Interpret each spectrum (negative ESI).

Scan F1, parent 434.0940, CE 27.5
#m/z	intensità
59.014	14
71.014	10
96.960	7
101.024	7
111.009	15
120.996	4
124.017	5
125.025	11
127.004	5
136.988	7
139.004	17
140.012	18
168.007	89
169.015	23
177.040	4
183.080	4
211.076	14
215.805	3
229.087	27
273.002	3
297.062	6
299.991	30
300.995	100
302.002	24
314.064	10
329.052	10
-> By mass alone: 127.004 C5H3O4-, 125.025 C6H5O3-, 111.009 C5H3O3-, 101.024 C4H5O3-, 71.014 C3H3O2-, 59.014 C2H3O2-.

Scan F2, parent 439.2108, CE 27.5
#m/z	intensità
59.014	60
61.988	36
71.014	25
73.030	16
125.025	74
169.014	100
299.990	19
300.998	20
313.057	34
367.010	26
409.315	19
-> By mass alone: 125.025 C6H5O3-, 71.014 C3H3O2-, 59.014 C2H3O2-.

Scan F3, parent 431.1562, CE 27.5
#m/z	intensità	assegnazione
59.014	100	C2H3O2-
60.017	1
71.014	6	C3H3O2-
73.029	2
83.014	1
85.030	2
89.024	4
101.024	5	C4H5O3-
111.009	1
113.025	3
119.035	1
121.029	1
123.009	3
125.025	4	C6H5O3-
138.020	3
151.003	2
151.040	3
161.046	2
163.041	1
169.014	5	C7H5O5-
179.035	24	C9H7O4-
180.039	1
194.059	34	C10H10O4-•
195.062	2
209.082	66	C11H13O4-
210.085	4
295.199	1
431.153	15	C19H27O11- precursor
-> Tentatively Syringin, COc1cc(C=CCO)cc(OC)c1OC1OC(CO)C(O)C(O)C1O or a related isomer (C17H24O9, [M+CH3COO]-). Confidence 0.70.
Possible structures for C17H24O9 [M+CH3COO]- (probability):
Syringin, COc1cc(C=CCO)cc(OC)c1OC1OC(CO)C(O)C(O)C1O, p=0.70
COc1ccc(C=CCO)c(OC)c1OC1OC(CO)C(O)C(O)C1O, p=0.05
COc1cc(C=CCO)c(OC)c(OC2OC(CO)C(O)C(O)C2O)c1, p=0.04
something else, p=0.21

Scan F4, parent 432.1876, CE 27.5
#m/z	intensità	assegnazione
59.014	23	C2H3O2-
60.017	3
61.018	4
61.988	100
71.014	3
85.030	1
89.025	4
101.025	3
107.014	1
111.009	2
113.025	2
119.035	1
123.009	2
125.025	3
145.030	4	C9H5O2-
146.033	2
151.004	2
152.008	1
169.014	3
240.040	1
268.038	11
269.041	31
270.048	9
271.098	2
299.991	8
300.024	2
300.998	3
301.036	5
-> Best ion formula, uncertain: C19H30NO10-. Confidence 0.78.

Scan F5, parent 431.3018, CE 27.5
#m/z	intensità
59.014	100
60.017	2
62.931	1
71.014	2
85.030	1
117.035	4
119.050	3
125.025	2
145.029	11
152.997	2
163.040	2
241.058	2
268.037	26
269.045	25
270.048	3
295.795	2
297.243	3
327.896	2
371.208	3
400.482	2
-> Tentative formulas, best first: C23H43O7-, score 0.66. Under C23H43O7-: peaks explained: 145.029 C9H5O2-, 59.014 C2H3O2-.

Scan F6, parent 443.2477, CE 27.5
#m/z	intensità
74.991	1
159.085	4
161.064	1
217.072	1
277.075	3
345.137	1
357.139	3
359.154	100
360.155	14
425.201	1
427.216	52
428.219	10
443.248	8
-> Tentative formulas, best first: C23H39O6S-, score 0.90. Top candidate: [M-H]- of C23H40O6S. Under C23H39O6S-: fragments: 427.216 C22H35O6S-, 359.154 C17H27O6S-, 159.085 C8H15OS-.

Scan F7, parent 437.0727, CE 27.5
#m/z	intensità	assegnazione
125.024	2
169.014	4
175.040	1
189.020	1
190.027	3
191.035	1
201.019	2
203.035	4
217.014	1
218.022	3
219.030	1
229.014	9
231.031	2
247.025	1
257.009	12
258.016	4
273.004	1
274.012	14
275.020	100	C13H7O7-
276.023	7
374.119	1
437.073	21	C19H17O12- precursor
-> Tentatively O=c1c2cc(O)c(O)cc2oc2c(OC3OC(CO)C(O)C(O)C3O)c(O)cc(O)c12 or a related isomer (C19H18O12, [M-H]-). Confidence 0.50.

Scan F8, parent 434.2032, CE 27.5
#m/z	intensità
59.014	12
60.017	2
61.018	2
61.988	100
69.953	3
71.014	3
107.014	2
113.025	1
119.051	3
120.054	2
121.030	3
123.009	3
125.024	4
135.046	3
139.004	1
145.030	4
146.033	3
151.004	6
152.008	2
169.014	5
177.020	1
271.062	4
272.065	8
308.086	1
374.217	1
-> Tentative formulas, best first: C19H32NO10-, score 0.89. Under C19H32NO10-: assigned ions: 169.014 C7H5O5-, 145.030 C9H5O2-, 125.024 C6H5O3-, 59.014 C2H3O2-.

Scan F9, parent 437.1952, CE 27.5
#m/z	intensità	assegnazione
59.014	100	C2H3O2-
71.014	36	C3H3O2-
78.082	37
321.733	33
-> Best ion formula, uncertain: C20H34ClO8-. Confidence 0.54.

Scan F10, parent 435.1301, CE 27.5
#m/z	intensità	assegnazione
59.014	4	C2H3O2-
67.019	1	C4H3O-
71.014	5	C3H3O2-
73.030	2	C3H5O2-
79.019	1	C5H3O-
83.014	1	C4H3O2-
85.030	3	C4H5O2-
95.014	2	C5H3O2-
101.024	4	C4H5O3-
107.014	5
111.009	3	C5H3O3-
113.025	2	C5H5O3-
123.009	19
124.017	2
125.025	17	C6H5O3-
136.988	2
139.004	7
140.012	5	C6H4O4-•
141.020	3	C6H5O4-
151.004	13
165.020	1	C8H5O4-
168.007	4	C7H4O5-•
169.014	20	C7H5O5-
195.066	1	C10H11O4-
272.064	1
273.067	2
313.057	1	C13H13O9-
435.130	100	C21H23O10- precursor
-> Likely Phenethyl 6-galloylglucoside, O=C(OCC1OC(OCCc2ccccc2)C(O)C(O)C1O)c1cc(O)c(O)c(O)c1 or a close isomer (C21H24O10, [M-H]-). Confidence 0.74.
Possible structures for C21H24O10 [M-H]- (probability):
Phenethyl 6-galloylglucoside, O=C(OCC1OC(OCCc2ccccc2)C(O)C(O)C1O)c1cc(O)c(O)c(O)c1, p=0.74
something else, p=0.26

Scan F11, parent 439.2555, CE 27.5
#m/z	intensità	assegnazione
57.035	1
59.014	100	C2H3O2-
61.988	1
71.014	17	C3H3O2-
73.030	6	C3H5O2-
83.014	3
85.029	9	C4H5O2-
87.009	3
89.025	5	C3H5O3-
95.014	2
96.960	2
99.009	3
101.025	15	C4H5O3-
113.025	6	C5H5O3-
119.050	4
125.025	7	C6H5O3-
145.030	2
159.030	2
161.046	11	C6H9O5-
163.040	6	C9H7O3-
169.014	6	C7H5O5-
195.029	1
217.180	1
247.025	3
255.050	2
307.177	2
379.234	49	C18H35O8- (C2H4O2 lost)
380.237	4
-> Best ion formula, uncertain: C20H39O10-. Confidence 0.64.

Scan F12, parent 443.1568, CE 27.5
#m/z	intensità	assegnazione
59.014	100	C2H3O2-
61.988	11
71.014	8	C3H3O2-
71.050	5	C4H7O-
78.959	3
83.014	2
85.030	4
89.024	2
96.960	4
97.030	4
101.025	8	C4H5O3-
113.025	4
113.061	6	C6H9O2-
119.035	2
121.030	3
123.009	2
125.025	25	C6H5O3-
134.038	4
138.020	3
139.023	2
149.097	2
161.024	2
161.045	3
169.014	7	C7H5O5-
179.108	4	C11H15O2-
221.082	22	C12H13O4-
221.117	2
300.993	3
-> Best ion formula, uncertain: C20H27O11-. Confidence 0.61.

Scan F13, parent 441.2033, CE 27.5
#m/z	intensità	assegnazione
59.014	4	C2H3O2-
96.960	2
124.077	2
158.025	2
160.040	2
186.020	49
186.056	4	C11H8NO2-
187.027	6
188.036	3
188.072	2
214.123	3
218.046	76	C11H8NO4-
219.017	3
219.052	6
230.118	4	C14H16NO2-
244.098	3	C14H14NO3-
258.114	8	C15H16NO3-
273.101	4
273.137	3
274.109	6	C15H16NO4-
299.992	4
305.127	10	C16H19NO5-•
311.104	3	C17H15N2O4-
317.127	5
349.115	6
397.215	18	C23H29N2O4- (CO2 lost)
398.217	2
441.203	100	C24H29N2O6- precursor
-> Best ion formula, uncertain: C24H29N2O6-. Confidence 0.59.

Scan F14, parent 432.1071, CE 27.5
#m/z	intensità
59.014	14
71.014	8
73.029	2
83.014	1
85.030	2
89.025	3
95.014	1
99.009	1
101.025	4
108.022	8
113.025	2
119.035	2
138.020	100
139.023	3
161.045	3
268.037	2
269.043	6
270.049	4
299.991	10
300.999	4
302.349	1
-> By mass alone: 71.014 C3H3O2-, 59.014 C2H3O2-.

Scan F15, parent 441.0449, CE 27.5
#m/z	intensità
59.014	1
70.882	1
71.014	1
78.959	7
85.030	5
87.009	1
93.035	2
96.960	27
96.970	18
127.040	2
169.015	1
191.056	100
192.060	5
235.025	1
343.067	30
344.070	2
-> Mass differences fit H3PO4 to 343.067. By mass alone: 85.030 C4H5O2-. Tentative formulas, best first: C14H18O14P-, score 0.44.

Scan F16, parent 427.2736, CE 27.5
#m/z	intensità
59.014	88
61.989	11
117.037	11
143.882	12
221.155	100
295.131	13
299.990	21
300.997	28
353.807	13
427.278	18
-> By mass alone: 59.014 C2H3O2-. Tentative formulas, best first: C20H43O7S-, score 0.09.

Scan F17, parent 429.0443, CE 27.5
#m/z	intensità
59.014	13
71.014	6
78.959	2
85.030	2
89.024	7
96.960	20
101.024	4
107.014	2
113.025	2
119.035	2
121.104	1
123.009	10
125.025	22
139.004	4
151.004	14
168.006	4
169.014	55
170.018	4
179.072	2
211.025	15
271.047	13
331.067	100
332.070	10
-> Mass differences fit H3PO4 to 331.067. By mass alone: 125.025 C6H5O3-, 89.024 C3H5O3-, 71.014 C3H3O2-, 59.014 C2H3O2-.

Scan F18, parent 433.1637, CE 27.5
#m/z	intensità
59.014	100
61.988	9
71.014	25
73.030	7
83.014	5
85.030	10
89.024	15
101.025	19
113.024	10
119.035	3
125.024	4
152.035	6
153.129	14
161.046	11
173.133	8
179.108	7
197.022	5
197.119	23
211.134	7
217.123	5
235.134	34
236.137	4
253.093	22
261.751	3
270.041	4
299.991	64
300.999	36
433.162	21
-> By mass alone: 161.046 C6H9O5-, 153.129 C10H17O-, 113.024 C5H5O3-, 101.025 C4H5O3-, 89.024 C3H5O3-, 85.030 C4H5O2-, 73.030 C3H5O2-, 71.014 C3H3O2-, 59.014 C2H3O2-.

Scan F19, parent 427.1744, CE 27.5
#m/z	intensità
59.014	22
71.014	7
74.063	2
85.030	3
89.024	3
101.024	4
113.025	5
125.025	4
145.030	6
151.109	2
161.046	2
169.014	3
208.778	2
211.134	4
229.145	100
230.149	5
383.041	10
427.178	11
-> By mass alone: 71.014 C3H3O2-, 59.014 C2H3O2-.

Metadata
Study organism: Punica granatum
Mass spectrometer: Q Exactive
Dataset: Reference metabolome of Punica granatum, several tissues, redundant spectra removed
